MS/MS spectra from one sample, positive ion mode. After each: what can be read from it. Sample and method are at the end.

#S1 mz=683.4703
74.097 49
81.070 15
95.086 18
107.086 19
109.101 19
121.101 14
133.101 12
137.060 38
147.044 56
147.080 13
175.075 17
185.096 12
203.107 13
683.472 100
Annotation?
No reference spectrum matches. No formula scored well. By mass alone: 109.101 C8H13+, 107.086 C8H11+, 95.086 C7H11+, 74.097 C4H12N+. It comes off at 8.3 min.

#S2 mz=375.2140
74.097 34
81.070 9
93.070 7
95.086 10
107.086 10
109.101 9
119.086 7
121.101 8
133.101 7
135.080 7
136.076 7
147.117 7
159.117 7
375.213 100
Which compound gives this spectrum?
Ion C20H32NaO5+, likely [M+Na]+ of C20H32O5; structure open. It comes off at 7.9 min.
Peaks: m/z 81.070 C6H9+; m/z 93.070 C7H9+; m/z 95.086 C7H11+; m/z 107.086 C8H11+; m/z 109.101 C8H13+; m/z 119.086 C9H11+; m/z 135.080 C9H11O+; m/z 375.213 C20H32NaO5+ precursor

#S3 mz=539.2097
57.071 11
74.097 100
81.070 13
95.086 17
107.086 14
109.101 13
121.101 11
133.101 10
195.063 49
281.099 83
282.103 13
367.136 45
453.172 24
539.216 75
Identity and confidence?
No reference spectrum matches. No formula scored well. By mass alone: 109.101 C8H13+, 107.086 C8H11+, 95.086 C7H11+, 81.070 C6H9+. It comes off at 8.1 min.

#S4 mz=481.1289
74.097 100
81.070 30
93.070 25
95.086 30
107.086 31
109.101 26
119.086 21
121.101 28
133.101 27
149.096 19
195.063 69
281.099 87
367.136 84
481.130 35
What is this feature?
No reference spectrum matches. No formula scored well. By mass alone: 119.086 C9H11+, 109.101 C8H13+, 107.086 C8H11+, 95.086 C7H11+, 93.070 C7H9+, 81.070 C6H9+. It comes off at 7.7 min.

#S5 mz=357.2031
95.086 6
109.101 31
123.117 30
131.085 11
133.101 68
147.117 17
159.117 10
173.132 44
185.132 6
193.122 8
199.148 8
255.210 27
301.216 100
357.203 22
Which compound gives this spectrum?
Ion C20H30NaO4+, likely [M+Na]+ of C20H30O4; structure open. A better scan would help confirm this. It comes off at 7.7 min.
Peaks: m/z 95.086 C7H11+; m/z 109.101 C8H13+; m/z 123.117 C9H15+; m/z 185.132 C14H17+ loss of C6H13NaO4; m/z 193.122 C12H17O2+ loss of C8H13NaO2; m/z 199.148 C15H19+ loss of C5H11NaO4; m/z 255.210 C19H27+ loss of CH3NaO4; m/z 357.203 C20H30NaO4+ precursor

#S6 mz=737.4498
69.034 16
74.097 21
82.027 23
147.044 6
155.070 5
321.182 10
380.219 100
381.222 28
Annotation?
Best ion formula, uncertain: C44H62N2NaO6+. It comes off at 8.0 min.
Peaks: m/z 69.034 C4H5O+; m/z 74.097 C4H12N+; m/z 82.027 C2H5NNaO+; m/z 147.044 C9H7O2+; m/z 155.070 C8H11O3+; m/z 380.219 C22H31NNaO3+

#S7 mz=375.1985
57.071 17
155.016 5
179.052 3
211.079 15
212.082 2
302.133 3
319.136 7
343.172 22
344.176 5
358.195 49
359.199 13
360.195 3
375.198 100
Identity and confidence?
Reads as iron adduct ion (FeC18H38NOCl+). It comes off at 8.2 min.

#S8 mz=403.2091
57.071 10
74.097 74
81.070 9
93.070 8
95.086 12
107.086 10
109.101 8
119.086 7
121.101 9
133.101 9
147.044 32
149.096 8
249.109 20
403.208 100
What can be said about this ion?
Ion C21H32NaO6+, likely [M+Na]+ of C21H32O6; structure open. It comes off at 7.9 min.
Peaks: m/z 57.071 C4H9+; m/z 81.070 C6H9+; m/z 93.070 C7H9+; m/z 95.086 C7H11+; m/z 107.086 C8H11+; m/z 109.101 C8H13+; m/z 119.086 C9H11+; m/z 147.044 C9H7O2+; m/z 249.109 C12H18NaO4+ loss of C9H14O2; m/z 403.208 C21H32NaO6+ precursor

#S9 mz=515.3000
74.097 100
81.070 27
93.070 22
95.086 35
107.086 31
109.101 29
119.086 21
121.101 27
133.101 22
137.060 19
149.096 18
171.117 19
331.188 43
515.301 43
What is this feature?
Best ion formula, uncertain: C30H43O7+. It comes off at 7.8 min.
Peaks: m/z 81.070 C6H9+; m/z 93.070 C7H9+; m/z 95.086 C7H11+; m/z 107.086 C8H11+; m/z 109.101 C8H13+; m/z 119.086 C9H11+; m/z 137.060 C8H9O2+; m/z 515.301 C30H43O7+ precursor

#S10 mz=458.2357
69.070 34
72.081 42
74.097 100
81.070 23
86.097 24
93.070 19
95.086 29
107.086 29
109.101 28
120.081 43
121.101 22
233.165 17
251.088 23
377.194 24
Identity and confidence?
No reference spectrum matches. No formula scored well. By mass alone: 120.081 C8H10N+, 109.101 C8H13+, 107.086 C8H11+, 95.086 C7H11+, 93.070 C7H9+, 86.097 C5H12N+, 81.070 C6H9+. It comes off at 8.4 min.

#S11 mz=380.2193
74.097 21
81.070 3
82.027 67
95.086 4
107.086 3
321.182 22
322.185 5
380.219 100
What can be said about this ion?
Ion C22H31NNaO3+, likely [M+Na]+ of C22H31NO3; structure open. Another ion of the same compound would help confirm this. It comes off at 8.0 min.
Peaks: m/z 74.097 C4H12N+; m/z 81.070 C6H9+; m/z 82.027 C2H5NNaO+; m/z 95.086 C7H11+; m/z 107.086 C8H11+; m/z 321.182 C20H26NaO2+ loss of C2H5NO; m/z 380.219 C22H31NNaO3+ precursor

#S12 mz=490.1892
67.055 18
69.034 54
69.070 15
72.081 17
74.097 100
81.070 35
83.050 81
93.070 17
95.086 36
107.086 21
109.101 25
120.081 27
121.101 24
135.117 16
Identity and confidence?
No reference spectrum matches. No formula scored well. By mass alone: 120.081 C8H10N+, 109.101 C8H13+, 107.086 C8H11+, 95.086 C7H11+, 93.070 C7H9+, 83.050 C5H7O+, 81.070 C6H9+, 74.097 C4H12N+. It comes off at 8.2 min.

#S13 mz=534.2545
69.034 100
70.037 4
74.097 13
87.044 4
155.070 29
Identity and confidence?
Ion C24H40NO12+, likely [M+NH4]+ of C24H36O12; structure open. Class: Carboxylic acids and derivatives. It comes off at 8.1 min.
Candidates for C24H36O12 [M+NH4]+, with the chance of each: CC1CC(=O)OC(C)CC(=O)OC(C)CC(=O)OC(C)CC(=O)OC(C)CC(=O)OC(C)CC(=O)O1: 0.41; none of these: 0.59
Peaks: m/z 69.034 C4H5O+; m/z 87.044 C4H7O2+; m/z 155.070 C8H11O3+

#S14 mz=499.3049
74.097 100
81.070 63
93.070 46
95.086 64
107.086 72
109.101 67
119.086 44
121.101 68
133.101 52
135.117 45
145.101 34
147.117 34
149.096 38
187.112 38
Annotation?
Best ion formula, uncertain: C30H43O6+. It comes off at 8.5 min.
Peaks: m/z 81.070 C6H9+; m/z 93.070 C7H9+; m/z 95.086 C7H11+; m/z 107.086 C8H11+; m/z 109.101 C8H13+; m/z 119.086 C9H11+; m/z 187.112 C13H15O+

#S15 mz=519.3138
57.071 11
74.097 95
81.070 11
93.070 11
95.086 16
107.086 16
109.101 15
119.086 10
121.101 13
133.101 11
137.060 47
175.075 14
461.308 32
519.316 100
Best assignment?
Ion formula C24H48NaO10+; adduct and structure open. Another ion of the same compound would help confirm this. It comes off at 7.7 min.
Peaks: m/z 57.071 C4H9+; m/z 81.070 C6H9+; m/z 93.070 C7H9+; m/z 95.086 C7H11+; m/z 107.086 C8H11+; m/z 109.101 C8H13+; m/z 119.086 C9H11+; m/z 137.060 C8H9O2+; m/z 175.075 C11H11O2+; m/z 461.308 C22H46NaO8+ loss of C2H2O2; m/z 519.316 C24H48NaO10+ precursor

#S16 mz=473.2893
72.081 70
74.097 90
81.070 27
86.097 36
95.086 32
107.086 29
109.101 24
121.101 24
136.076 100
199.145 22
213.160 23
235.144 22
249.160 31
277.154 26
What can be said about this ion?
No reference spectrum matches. No formula scored well. By mass alone: 136.076 C8H10NO+, 109.101 C8H13+, 107.086 C8H11+, 95.086 C7H11+, 86.097 C5H12N+, 81.070 C6H9+, 74.097 C4H12N+. It comes off at 8.3 min.

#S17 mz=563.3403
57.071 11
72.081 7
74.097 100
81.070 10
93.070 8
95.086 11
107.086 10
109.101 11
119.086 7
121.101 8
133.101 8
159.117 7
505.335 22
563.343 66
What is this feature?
Ion formula C26H52NaO11+; adduct and structure open. A better scan would help confirm this. It comes off at 7.7 min.

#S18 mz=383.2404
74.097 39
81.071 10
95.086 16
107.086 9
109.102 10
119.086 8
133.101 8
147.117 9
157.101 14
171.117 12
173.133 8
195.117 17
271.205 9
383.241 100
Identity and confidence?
Best ion formula, uncertain: C19H36NaO6+. Another ion of the same compound would help confirm this. It comes off at 7.9 min.
Peaks: m/z 81.071 C6H9+; m/z 95.086 C7H11+; m/z 107.086 C8H11+; m/z 109.102 C8H13+; m/z 119.086 C9H11+; m/z 195.117 C15H15+ loss of C4H21NaO6; m/z 383.241 C19H36NaO6+ precursor

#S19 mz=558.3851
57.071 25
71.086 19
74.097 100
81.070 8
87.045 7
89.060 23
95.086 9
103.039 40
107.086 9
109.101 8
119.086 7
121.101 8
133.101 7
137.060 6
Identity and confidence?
Best ion formula, uncertain: C26H56NO11+. A better scan would help confirm this. It comes off at 7.7 min.
Peaks: m/z 57.071 C4H9+; m/z 71.086 C5H11+; m/z 81.070 C6H9+; m/z 87.045 C4H7O2+; m/z 89.060 C4H9O2+; m/z 95.086 C7H11+; m/z 103.039 C4H7O3+; m/z 107.086 C8H11+; m/z 109.101 C8H13+; m/z 119.086 C9H11+; m/z 137.060 C8H9O2+

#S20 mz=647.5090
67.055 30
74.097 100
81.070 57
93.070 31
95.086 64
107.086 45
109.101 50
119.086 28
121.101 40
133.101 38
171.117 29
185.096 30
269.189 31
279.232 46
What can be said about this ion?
Best ion formula, uncertain: C36H71O9+. Another ion of the same compound would help confirm this. It comes off at 8.5 min.
Peaks: m/z 67.055 C5H7+; m/z 81.070 C6H9+; m/z 93.070 C7H9+; m/z 95.086 C7H11+; m/z 107.086 C8H11+; m/z 109.101 C8H13+; m/z 119.086 C9H11+; m/z 185.096 C13H13O+; m/z 279.232 C18H31O2+

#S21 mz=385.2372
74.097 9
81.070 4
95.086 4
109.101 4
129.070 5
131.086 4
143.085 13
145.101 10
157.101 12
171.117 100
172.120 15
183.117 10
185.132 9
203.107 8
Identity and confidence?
Ion C24H33O4+, likely [M+H]+ of C24H32O4; structure open. Class: Prenol lipids. It comes off at 8.0 min.
Candidates, with the chance of each: Abiesadine i, CC(C)(O)c1ccc2c(c1)CCC1C(C)(COC(=O)CCC(=O)O)CCCC21C as [M+H-H2O]+: 0.09; C=C(C)c1ccc2c(c1)CCC1C(C)(COC(=O)CCC(=O)O)CCCC21C as [M+H]+ (in silico): 0.03; none of these: 0.88
Peaks: m/z 81.070 C6H9+; m/z 95.086 C7H11+; m/z 109.101 C8H13+; m/z 129.070 C10H9+; m/z 143.085 C11H11+; m/z 183.117 C14H15+; m/z 185.132 C14H17+; m/z 203.107 C13H15O2+ loss of C11H18O2

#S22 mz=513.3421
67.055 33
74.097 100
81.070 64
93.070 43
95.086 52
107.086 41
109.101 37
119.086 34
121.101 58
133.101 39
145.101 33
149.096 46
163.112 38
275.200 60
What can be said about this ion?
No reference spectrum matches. No formula scored well. By mass alone: 163.112 C11H15O+, 119.086 C9H11+, 109.101 C8H13+, 107.086 C8H11+, 95.086 C7H11+, 93.070 C7H9+, 81.070 C6H9+. It comes off at 7.8 min.

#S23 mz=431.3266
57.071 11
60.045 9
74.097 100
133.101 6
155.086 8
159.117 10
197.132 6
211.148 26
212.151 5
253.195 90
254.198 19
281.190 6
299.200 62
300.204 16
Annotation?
Best ion formula, uncertain: C26H43N2O3+. It comes off at 8.0 min.
Peaks: m/z 57.071 C4H9+; m/z 60.045 C2H6NO+; m/z 74.097 C4H12N+; m/z 155.086 C12H11+; m/z 197.132 C15H17+; m/z 211.148 C16H19+; m/z 253.195 C19H25+ loss of C7H18N2O3; m/z 299.200 C20H27O2+ loss of C6H16N2O

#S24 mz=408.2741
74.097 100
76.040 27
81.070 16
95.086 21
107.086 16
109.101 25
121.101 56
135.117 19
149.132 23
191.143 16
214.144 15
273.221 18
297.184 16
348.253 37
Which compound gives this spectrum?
Ion C23H38NO5+, likely [M+H]+ of C23H37NO5; structure open. It comes off at 8.4 min.
Peaks: m/z 74.097 C4H12N+; m/z 76.040 C2H6NO2+; m/z 81.070 C6H9+; m/z 95.086 C7H11+; m/z 107.086 C8H11+; m/z 109.101 C8H13+; m/z 149.132 C11H17+; m/z 191.143 C13H19O+; m/z 214.144 C11H20NO3+ loss of C12H18O2; m/z 273.221 C19H29O+ loss of C4H9NO4; m/z 297.184 C20H25O2+ loss of C3H13NO3; m/z 348.253 C21H34NO3+ loss of C2H4O2

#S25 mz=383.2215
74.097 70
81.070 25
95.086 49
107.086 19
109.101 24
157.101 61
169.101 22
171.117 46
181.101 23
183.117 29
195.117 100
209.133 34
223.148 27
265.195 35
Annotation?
Best ion formula, uncertain: C24H31O4+. It comes off at 7.9 min.
Peaks: m/z 81.070 C6H9+; m/z 95.086 C7H11+; m/z 107.086 C8H11+; m/z 109.101 C8H13+; m/z 169.101 C13H13+; m/z 181.101 C14H13+; m/z 183.117 C14H15+; m/z 195.117 C15H15+ loss of C9H16O4; m/z 209.133 C16H17+ loss of C8H14O4; m/z 223.148 C17H19+ loss of C7H12O4; m/z 265.195 C20H25+ loss of C4H6O4

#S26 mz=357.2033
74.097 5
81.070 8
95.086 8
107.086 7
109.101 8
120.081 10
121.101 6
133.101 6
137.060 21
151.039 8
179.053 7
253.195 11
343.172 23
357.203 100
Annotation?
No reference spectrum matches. No formula scored well. By mass alone: 151.039 C8H7O3+, 120.081 C8H10N+, 109.101 C8H13+, 107.086 C8H11+, 95.086 C7H11+, 81.070 C6H9+. It comes off at 8.1 min.

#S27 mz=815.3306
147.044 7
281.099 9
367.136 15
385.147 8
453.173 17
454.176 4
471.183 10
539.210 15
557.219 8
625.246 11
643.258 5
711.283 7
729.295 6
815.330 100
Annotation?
[M+Na]+ of C36H56O19, probably CC(O)CC(=O)OC(C)CC(=O)OC(C)CC(=O)OC(C)CC(=O)OC(C)CC(=O)OC(C)CC(=O)OC(C)CC(=O)OC(C)CC(=O)OC(C)CC(=O)O. Class: Carboxylic acids and derivatives. It comes off at 8.2 min.
Candidates for C36H56O19 [M+Na]+, with the chance of each: CC(O)CC(=O)OC(C)CC(=O)OC(C)CC(=O)OC(C)CC(=O)OC(C)CC(=O)OC(C)CC(=O)OC(C)CC(=O)OC(C)CC(=O)OC(C)CC(=O)O: 0.71; none of these: 0.29
Peaks: m/z 147.044 C9H7O2+; m/z 281.099 C12H18NaO6+; m/z 367.136 C16H24NaO8+; m/z 385.147 C16H26NaO9+; m/z 453.173 C20H30NaO10+; m/z 471.183 C20H32NaO11+; m/z 539.210 C24H36NaO12+; m/z 557.219 C24H38NaO13+; m/z 625.246 C28H42NaO14+ loss of C8H14O5; m/z 643.258 C28H44NaO15+ loss of C8H12O4; m/z 711.283 C32H48NaO16+ loss of C4H8O3; m/z 815.330 C36H56NaO19+ precursor

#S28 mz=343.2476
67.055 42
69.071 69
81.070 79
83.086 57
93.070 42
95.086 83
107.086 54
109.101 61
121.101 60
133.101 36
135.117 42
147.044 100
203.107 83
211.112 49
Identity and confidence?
Best ion formula, uncertain: C19H35O5+. It comes off at 7.7 min.
Peaks: m/z 67.055 C5H7+; m/z 69.071 C5H9+; m/z 81.070 C6H9+; m/z 83.086 C6H11+; m/z 93.070 C7H9+; m/z 95.086 C7H11+; m/z 107.086 C8H11+; m/z 109.101 C8H13+; m/z 147.044 C9H7O2+ loss of C10H28O3

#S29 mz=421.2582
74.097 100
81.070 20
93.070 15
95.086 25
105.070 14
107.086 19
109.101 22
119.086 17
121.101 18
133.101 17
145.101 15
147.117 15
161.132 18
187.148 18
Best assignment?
Best ion formula, uncertain: C24H37O6+. Another ion of the same compound would help confirm this. It comes off at 8.1 min.
Peaks: m/z 81.070 C6H9+; m/z 93.070 C7H9+; m/z 95.086 C7H11+; m/z 105.070 C8H9+; m/z 107.086 C8H11+; m/z 109.101 C8H13+; m/z 119.086 C9H11+; m/z 161.132 C12H17+; m/z 187.148 C14H19+

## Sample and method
Source given for the study: environmental samples
MS platform: Q Exactive HF
Preparation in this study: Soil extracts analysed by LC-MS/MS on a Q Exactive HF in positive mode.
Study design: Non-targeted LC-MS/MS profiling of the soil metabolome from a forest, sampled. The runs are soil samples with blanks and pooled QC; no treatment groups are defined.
Material: forest soil
Method: positive mode LC-MS/MS, Q Exactive HF
Setting: forest
Project: Tuebingen Forest Soil Meta-Metabolome
